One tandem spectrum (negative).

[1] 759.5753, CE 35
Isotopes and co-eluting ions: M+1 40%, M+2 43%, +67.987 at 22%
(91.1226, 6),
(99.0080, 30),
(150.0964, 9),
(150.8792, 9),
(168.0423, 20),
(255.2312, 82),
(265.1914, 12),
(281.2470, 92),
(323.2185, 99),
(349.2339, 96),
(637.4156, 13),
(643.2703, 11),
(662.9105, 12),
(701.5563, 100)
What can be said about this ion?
Best ion formula, uncertain: C46H79O8-. This scan alone may not settle the call. Observed at 7.1 min.
Annotated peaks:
  99.0080 C4H3O3-
  255.2312 C16H31O2-
  281.2470 C18H33O2-
  323.2185 C19H31O4-
  349.2339 C21H33O4-

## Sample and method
Source: Homo sapiens
MS platform: Obitrap ID-X Tribrid
This injection: material: tibial bone; method: HILIC, negative ESI, metabolomics; clinical group: deceased body donor; decomposition stage: Fresh; time: 2-10 days (fresh, pre-placement)
Dataset: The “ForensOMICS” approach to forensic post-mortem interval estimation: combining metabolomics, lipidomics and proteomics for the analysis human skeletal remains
